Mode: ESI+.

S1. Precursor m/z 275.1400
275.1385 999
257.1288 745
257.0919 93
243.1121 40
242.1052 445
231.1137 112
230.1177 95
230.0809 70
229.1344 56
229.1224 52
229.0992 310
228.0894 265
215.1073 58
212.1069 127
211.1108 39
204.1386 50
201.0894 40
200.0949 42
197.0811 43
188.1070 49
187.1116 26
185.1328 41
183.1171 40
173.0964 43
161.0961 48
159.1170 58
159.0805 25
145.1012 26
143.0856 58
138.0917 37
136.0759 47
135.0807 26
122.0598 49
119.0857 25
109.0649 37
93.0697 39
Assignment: C15H19N2O3+; most likely C15H18N2O3 as [M+H]+. No structure assigned. (p = 0.74). RT = 253 s.
Assigned peaks: 93.0697: C7H9+; 109.0649: C7H9O+; 122.0598: C7H8NO+; 136.0759: C8H10NO+; 138.0917: C8H12NO+; 143.0856: C11H11+; 159.1170: C12H15+; 161.0961: C11H13O+; 173.0964: C12H13O+; 183.1171: C14H15+ (CH4N2O3 lost); 185.1328: C14H17+ (CH2N2O3 lost); 188.1070: C12H14NO+ (C3H5NO2 lost); 204.1386: C13H18NO+ (C2HNO2 lost); 212.1069: C14H14NO+ (CH5NO2 lost); 215.1073: C14H15O2+ (CH4N2O lost); 228.0894: C13H12N2O2+•; 229.1344: C14H17N2O+ (CH2O2 lost); 230.0809: C13H12NO3+ (C2H7N lost); 230.1177: C14H16NO2+ (CH3NO lost); 231.1137: C13H15N2O2+ (C2H4O lost); 242.1052: C14H14N2O2+•; 243.1121: C14H15N2O2+ (CH4O lost); 257.1288: C15H17N2O2+ (H2O lost); 275.1385: precursor

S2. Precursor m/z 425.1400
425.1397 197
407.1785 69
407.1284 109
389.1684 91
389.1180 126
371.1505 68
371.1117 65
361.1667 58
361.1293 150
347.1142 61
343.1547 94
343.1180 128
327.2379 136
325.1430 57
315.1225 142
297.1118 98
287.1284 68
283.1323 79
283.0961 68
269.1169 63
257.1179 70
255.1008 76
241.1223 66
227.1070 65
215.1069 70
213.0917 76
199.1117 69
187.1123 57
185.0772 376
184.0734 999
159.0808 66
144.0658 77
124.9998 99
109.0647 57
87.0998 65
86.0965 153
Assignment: Likely calcium adduct ion: CaC15H31NO8S+. This scan alone may not settle the call. (p = 0.68). RT = 253 s

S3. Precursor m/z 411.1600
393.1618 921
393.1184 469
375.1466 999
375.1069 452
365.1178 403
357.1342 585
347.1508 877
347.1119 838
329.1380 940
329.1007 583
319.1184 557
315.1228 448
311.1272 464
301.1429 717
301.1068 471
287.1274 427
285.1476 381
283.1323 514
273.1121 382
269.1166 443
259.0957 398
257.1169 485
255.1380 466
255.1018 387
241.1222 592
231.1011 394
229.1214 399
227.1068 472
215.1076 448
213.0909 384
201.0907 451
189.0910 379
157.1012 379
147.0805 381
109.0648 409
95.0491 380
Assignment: Likely calcium adduct ion: CaC15H33NO7S+. (p = 0.65). RT = 255 s

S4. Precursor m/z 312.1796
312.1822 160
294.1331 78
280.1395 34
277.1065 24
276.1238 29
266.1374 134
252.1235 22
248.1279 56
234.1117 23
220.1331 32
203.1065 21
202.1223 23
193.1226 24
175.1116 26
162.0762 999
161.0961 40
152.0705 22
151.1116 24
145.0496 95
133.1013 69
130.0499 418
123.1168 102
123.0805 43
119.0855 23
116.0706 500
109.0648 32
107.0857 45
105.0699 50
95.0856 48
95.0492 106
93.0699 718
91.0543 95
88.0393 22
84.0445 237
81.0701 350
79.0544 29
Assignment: Mass differences fit C2H6O to 266.1374. Fragments with one fitting formula: 162.0762 C6H12NO4+, 145.0496 C6H9O4+, 130.0499 C5H8NO3+, 123.1168 C9H15+, 116.0706 C5H10NO2+, 95.0492 C6H7O+, 93.0699 C7H9+, 91.0543 C7H7+, 84.0445 C4H6NO+, 81.0701 C6H9+. Possible markers: 84.0445 (glutamate or glutamine fragment). Candidate ion formulas, none certain: C16H26NO5+ (90% of fragment height). RT = 255 s

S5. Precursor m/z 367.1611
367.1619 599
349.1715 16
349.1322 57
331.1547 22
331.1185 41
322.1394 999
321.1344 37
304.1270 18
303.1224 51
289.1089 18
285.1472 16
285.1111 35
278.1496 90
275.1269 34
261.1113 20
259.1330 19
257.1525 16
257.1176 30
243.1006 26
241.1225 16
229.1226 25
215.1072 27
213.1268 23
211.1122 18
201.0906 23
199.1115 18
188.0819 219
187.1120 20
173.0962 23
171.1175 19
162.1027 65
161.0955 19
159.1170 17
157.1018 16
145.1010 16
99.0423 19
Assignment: Tentative composition C16H23N4O6+. This scan alone may not settle the call. (p = 0.74). RT = 257 s.
Assigned peaks: 162.1027: C9H12N3+; 188.0819: C10H10N3O+; 278.1496: C14H20N3O3+ (C2H3NO3 lost); 322.1394: C15H20N3O5+ (CH3NO lost); 367.1619: precursor

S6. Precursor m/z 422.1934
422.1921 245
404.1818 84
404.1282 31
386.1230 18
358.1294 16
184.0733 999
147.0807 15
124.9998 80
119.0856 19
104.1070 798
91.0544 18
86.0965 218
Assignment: Candidate ion formulas, none certain: C18H33NO8P+ (88% of fragment height); C23H29NNaO5+ (88% of fragment height). If right, neutral C18H32NO8P, [M+H]+. Assuming C18H33NO8P+: main product ions: 404.1818 C18H31NO7P+, 184.0733 C5H15NO4P+, 124.9998 C2H6O4P+, 104.1070 C5H14NO+, 86.0965 C5H12N+. RT = 257 s

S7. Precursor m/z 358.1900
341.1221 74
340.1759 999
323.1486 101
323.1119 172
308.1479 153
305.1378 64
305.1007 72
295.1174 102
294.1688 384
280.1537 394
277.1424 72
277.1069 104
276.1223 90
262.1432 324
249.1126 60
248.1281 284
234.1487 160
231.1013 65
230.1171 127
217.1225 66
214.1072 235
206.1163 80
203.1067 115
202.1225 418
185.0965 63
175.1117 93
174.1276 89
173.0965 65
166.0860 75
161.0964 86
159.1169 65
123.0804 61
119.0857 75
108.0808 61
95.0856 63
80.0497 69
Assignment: Likely calcium adduct ion: CaC16H32NO5+. (p = 0.53). RT = 257 s

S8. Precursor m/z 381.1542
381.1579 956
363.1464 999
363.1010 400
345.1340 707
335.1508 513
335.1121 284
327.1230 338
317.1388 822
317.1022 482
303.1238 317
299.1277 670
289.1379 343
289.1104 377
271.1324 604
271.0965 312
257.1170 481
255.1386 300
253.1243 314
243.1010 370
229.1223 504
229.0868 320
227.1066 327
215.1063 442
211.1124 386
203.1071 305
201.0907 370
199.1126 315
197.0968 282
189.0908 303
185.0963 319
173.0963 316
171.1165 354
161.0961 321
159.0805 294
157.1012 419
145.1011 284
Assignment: Mass differences fit 2 H2O to 345.1340, 3 H2O to 327.1230, CH2O2 + H2O to 317.1388, C6H12O6 to 201.0907. Fragments with one fitting formula: 171.1165 C13H15+, 157.1012 C12H13+. RT = 258 s

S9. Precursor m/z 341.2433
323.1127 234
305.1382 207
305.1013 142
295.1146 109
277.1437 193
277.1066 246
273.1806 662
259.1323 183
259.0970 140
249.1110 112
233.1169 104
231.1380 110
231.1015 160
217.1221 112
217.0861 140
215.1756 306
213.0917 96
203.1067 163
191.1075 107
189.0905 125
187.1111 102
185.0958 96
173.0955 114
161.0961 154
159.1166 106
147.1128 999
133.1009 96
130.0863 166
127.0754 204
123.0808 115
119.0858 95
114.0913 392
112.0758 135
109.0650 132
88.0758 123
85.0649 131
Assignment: Tentative composition C18H33N2O4+. (p = 0.67). RT = 259 s.
Assigned peaks: 85.0649: C5H9O+; 88.0758: C4H10NO+; 109.0650: C7H9O+; 112.0758: C6H10NO+; 114.0913: C6H12NO+; 119.0858: C9H11+; 123.0808: C8H11O+; 127.0754: C7H11O2+; 130.0863: C6H12NO2+; 147.1128: C6H15N2O2+; 159.1166: C12H15+; 161.0961: C11H13O+; 173.0955: C12H13O+; 185.0958: C13H13O+; 187.1111: C13H15O+; 215.1756: C11H23N2O2+; 231.1380: C15H19O2+; 273.1806: C13H25N2O4+ (C5H8 lost)

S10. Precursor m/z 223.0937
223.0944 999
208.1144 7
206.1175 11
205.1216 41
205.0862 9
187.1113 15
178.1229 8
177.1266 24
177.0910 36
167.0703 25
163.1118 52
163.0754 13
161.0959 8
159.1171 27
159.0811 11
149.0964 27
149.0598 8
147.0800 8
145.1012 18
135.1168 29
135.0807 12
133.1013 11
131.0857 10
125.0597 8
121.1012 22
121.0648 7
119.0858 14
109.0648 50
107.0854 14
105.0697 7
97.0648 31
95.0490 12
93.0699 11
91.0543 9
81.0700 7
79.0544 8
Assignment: Tentative composition C10H16NaO4+. (p = 0.68). RT = 260 s.
Assigned peaks: 79.0544: C6H7+; 81.0700: C6H9+; 91.0543: C7H7+; 93.0699: C7H9+; 95.0490: C6H7O+; 97.0648: C6H9O+; 105.0697: C8H9+; 107.0854: C8H11+; 109.0648: C7H9O+; 119.0858: C9H11+; 121.0648: C8H9O+; 121.1012: C9H13+; 125.0597: C7H9O2+ (C3H7NaO2 lost); 131.0857: C10H11+ (H5NaO4 lost); 135.0807: C9H11O+ (CH5NaO3 lost); 147.0800: C10H11O+ (H5NaO3 lost); 149.0598: C9H9O2+ (CH7NaO2 lost); 149.0964: C10H13O+ (H3NaO3 lost); 163.0754: C10H11O2+ (H5NaO2 lost); 167.0703: C9H11O3+ (CH5NaO lost); 223.0944: precursor

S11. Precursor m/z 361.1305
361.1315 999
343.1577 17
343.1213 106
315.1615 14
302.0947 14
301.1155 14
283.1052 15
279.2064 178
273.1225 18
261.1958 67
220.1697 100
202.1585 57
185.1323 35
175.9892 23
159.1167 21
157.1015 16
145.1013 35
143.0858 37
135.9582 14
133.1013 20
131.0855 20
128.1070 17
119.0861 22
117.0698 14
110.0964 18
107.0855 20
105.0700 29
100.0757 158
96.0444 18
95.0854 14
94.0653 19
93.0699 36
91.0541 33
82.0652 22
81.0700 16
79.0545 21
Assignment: Mass differences fit H2O to 343.1213. Fragments with one fitting formula: 159.1167 C12H15+, 157.1015 C12H13+, 143.0858 C11H11+, 131.0855 C10H11+, 128.1070 C7H14NO+, 119.0861 C9H11+, 117.0698 C9H9+, 110.0964 C7H12N+, 107.0855 C8H11+, 105.0700 C8H9+, 100.0757 C5H10NO+, 96.0444 C5H6NO+, 95.0854 C7H11+, 94.0653 C6H8N+, 93.0699 C7H9+, 91.0541 C7H7+, 82.0652 C5H8N+, 81.0700 C6H9+, 79.0545 C6H7+. Possible markers: 91.0541 (benzyl or tropylium). RT = 261 s

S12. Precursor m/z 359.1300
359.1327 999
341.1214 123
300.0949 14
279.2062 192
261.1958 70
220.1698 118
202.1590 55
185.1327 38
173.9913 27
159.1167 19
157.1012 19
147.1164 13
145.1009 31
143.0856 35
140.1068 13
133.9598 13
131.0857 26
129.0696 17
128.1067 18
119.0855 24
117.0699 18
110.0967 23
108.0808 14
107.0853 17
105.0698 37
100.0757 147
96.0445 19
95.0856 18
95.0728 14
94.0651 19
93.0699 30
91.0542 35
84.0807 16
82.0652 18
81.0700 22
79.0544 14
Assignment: Fragments with one fitting formula: 159.1167 C12H15+, 157.1012 C12H13+, 147.1164 C11H15+, 143.0856 C11H11+, 140.1068 C8H14NO+, 131.0857 C10H11+, 129.0696 C10H9+, 128.1067 C7H14NO+, 119.0855 C9H11+, 117.0699 C9H9+, 110.0967 C7H12N+, 108.0808 C7H10N+, 107.0853 C8H11+, 105.0698 C8H9+, 100.0757 C5H10NO+, 96.0445 C5H6NO+, 95.0856 C7H11+, 94.0651 C6H8N+, 93.0699 C7H9+, 91.0542 C7H7+, 84.0807 C5H10N+, 82.0652 C5H8N+, 81.0700 C6H9+, 79.0544 C6H7+. Possible markers: 91.0542 (benzyl or tropylium). RT = 261 s

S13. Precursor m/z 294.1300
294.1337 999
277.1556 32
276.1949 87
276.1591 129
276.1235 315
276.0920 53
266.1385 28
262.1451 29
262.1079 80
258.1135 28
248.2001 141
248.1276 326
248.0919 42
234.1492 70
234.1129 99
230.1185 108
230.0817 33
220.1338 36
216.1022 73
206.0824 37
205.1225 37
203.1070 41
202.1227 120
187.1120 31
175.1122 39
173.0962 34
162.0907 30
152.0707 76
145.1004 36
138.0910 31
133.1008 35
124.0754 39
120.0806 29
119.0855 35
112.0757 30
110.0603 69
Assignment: Fragments with one fitting formula: 152.0707 C8H10NO2+, 138.0910 C8H12NO+, 124.0754 C7H10NO+, 120.0806 C8H10N+, 119.0855 C9H11+, 112.0757 C6H10NO+, 110.0603 C6H8NO+. RT = 262 s

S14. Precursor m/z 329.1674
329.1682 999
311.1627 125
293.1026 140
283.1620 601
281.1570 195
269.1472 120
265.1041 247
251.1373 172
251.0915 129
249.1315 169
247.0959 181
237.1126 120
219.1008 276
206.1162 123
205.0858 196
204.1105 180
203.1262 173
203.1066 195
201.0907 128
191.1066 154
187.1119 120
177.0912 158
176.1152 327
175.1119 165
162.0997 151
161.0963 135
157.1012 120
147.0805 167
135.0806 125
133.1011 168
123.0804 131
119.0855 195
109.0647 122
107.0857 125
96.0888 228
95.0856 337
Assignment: Mass differences fit CH2O2 to 283.1620, C2H4O2 to 269.1472. Fragments with one fitting formula: 157.1012 C12H13+, 135.0806 C9H11O+, 123.0804 C8H11O+, 119.0855 C9H11+, 109.0647 C7H9O+, 107.0857 C8H11+, 95.0856 C7H11+. RT = 263 s

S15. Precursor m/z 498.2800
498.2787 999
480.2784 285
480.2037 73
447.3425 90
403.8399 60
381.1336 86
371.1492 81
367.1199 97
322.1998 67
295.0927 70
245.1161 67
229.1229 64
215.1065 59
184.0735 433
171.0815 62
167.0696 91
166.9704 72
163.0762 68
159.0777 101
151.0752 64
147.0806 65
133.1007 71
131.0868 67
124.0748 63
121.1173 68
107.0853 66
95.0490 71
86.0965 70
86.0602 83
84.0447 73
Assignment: Fragments with one fitting formula: 107.0853 C8H11+, 95.0490 C6H7O+, 86.0965 C5H12N+, 86.0602 C4H8NO+, 84.0447 C4H6NO+. Possible markers: 84.0447 (glutamate or glutamine fragment). RT = 263 s

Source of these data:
Source given for the study: environmental samples
Instrument: Q Exactive
Study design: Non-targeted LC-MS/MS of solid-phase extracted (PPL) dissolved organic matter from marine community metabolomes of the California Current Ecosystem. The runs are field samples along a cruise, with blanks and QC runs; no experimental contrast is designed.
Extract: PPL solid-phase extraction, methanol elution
Latitude and longitude as deposited: 34.85 N, 121.56 W
Method: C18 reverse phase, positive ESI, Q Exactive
Material: seawater dissolved organic matter
Title: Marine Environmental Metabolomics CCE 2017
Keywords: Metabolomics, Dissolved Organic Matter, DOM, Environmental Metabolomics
